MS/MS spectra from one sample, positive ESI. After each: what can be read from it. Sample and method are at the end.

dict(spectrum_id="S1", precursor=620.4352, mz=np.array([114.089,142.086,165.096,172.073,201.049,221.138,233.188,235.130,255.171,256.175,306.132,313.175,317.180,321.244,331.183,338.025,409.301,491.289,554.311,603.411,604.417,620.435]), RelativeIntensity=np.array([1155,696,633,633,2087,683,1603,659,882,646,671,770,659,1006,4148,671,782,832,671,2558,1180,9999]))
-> Composition C32H62NO10+; not identified further. A better scan would help confirm this. RT = 5.4 min.
Peak formulas, by exact mass: 620.435: C32H62NO10+ (precursor); 603.411: C32H59O10+ loss of NH3; 491.289: C24H43O10+ loss of C8H19N; 321.244: C20H33O3+; 306.132: C16H20NO5+; 255.171: C18H23O+; 235.130: C14H19O3+; 233.188: C16H25O+; 221.138: C10H21O5+

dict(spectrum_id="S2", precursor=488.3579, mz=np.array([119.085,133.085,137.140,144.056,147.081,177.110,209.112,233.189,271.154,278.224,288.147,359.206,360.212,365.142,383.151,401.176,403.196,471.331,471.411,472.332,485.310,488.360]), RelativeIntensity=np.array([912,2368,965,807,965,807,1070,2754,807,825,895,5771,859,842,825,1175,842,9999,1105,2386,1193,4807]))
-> Tentatively CC(C)(C)CC(C)(C)c1ccc(OCCOCCOCCOCCOCCOCCO)cc1 (C26H46O7, [M+NH4]+). A better scan would help confirm this. RT = 5.5 min.
Ranked candidates for C26H46O7 [M+NH4]+: CC(C)(C)CC(C)(C)c1ccc(OCCOCCOCCOCCOCCOCCO)cc1 (70%); none of these (30%)
Peak formulas, by exact mass: 488.360: C26H50NO7+ (precursor); 471.331: C26H47O7+ loss of NH3; 359.206: C18H31O7+ loss of C8H19N; 288.147: C13H22NO6+; 271.154: C14H23O5+; 233.189: C16H25O+; 147.081: C10H11O+; 119.085: C9H11+

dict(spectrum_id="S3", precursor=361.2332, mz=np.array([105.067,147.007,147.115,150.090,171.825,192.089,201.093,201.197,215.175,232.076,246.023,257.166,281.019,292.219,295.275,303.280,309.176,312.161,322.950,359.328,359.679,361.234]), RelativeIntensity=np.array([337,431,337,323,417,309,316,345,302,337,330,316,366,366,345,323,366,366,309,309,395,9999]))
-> Ion formula probably C20H34NaO4+. This ion alone may not settle the call. RT = 5.5 min

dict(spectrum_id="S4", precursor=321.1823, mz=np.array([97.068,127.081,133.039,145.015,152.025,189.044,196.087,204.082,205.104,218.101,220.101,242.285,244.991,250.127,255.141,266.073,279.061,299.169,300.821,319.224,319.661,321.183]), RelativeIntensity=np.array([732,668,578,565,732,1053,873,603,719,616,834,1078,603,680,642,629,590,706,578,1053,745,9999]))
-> Ion formula probably C20H26NaO2+. This ion alone may not settle the call. RT = 5.4 min

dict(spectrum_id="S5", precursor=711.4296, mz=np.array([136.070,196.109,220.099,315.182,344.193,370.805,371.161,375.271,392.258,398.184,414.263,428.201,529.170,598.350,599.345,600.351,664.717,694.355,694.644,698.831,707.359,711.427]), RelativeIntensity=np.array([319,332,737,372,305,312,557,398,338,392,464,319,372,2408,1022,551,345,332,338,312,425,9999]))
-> Likely formula C37H60N4O8 ([M+Na]+, ion C37H60N4NaO8+). A better scan would help confirm this. RT = 5.8 min.
Ranked candidates for C37H60N4O8 [M+Na]+: Veraguamide C, C#CCCCC1OC(=O)C(C(C)C)N(C)C(=O)C2CCCN2C(=O)C(C(C)CC)OC(=O)C(C(C)C)N(C)C(=O)C(C(C)C)NC(=O)C1C (27%); none of these (73%)
Peak formulas, by exact mass: 711.427: C37H60N4NaO8+ (precursor); 136.070: C3H10N3O3+

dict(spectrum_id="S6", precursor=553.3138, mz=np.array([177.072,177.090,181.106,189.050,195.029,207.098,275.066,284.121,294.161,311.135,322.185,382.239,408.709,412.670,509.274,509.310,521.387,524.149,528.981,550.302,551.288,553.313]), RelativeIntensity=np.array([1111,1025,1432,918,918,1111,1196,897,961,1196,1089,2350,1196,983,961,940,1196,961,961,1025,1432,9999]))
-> Ion formula probably C28H50KO8+. This ion alone may not settle the call. RT = 5.5 min

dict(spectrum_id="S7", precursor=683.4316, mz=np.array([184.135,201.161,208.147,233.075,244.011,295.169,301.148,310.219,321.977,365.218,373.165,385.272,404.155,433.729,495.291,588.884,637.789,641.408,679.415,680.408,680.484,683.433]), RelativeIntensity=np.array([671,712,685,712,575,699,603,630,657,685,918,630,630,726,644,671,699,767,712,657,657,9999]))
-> Ion formula probably C35H64NaO11+. This ion alone may not settle the call. RT = 6.0 min

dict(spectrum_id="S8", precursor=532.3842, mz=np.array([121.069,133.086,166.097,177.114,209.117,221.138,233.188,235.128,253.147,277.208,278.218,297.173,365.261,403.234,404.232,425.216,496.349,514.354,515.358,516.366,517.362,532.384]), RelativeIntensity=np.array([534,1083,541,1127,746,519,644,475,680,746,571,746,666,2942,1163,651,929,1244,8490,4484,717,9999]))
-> Tentatively CC(C)(C)CC(C)(C)c1ccc(OCCOCCOCCOCCOCCOCCOCCO)cc1 (C28H50O8, [M+NH4]+). Class: Benzene and substituted derivatives. A better scan would help confirm this. RT = 5.5 min.
Ranked candidates for C28H50O8 [M+NH4]+: CC(C)(C)CC(C)(C)c1ccc(OCCOCCOCCOCCOCCOCCOCCO)cc1 (67%); CCCCCC(C)(C)c1ccc(OCCOCCOCCOCCOCCOCCOCCO)cc1 (3%); none of these (30%)
Peak formulas, by exact mass: 532.384: C28H54NO8+ (precursor); 515.358: C28H51O8+ loss of NH3; 404.232: C19H34NO8+ loss of C9H20; 403.234: C20H35O8+ loss of C8H19N; 233.188: C16H25O+; 209.117: C12H17O3+

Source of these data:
Organism or sample type: Cyanobacteria
Mass spectrometer: maXis
Preparation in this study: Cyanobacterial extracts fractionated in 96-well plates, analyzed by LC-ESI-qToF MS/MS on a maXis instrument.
Method: LC-ESI-qToF MS/MS, maXis
Dataset: Cyanobacteria
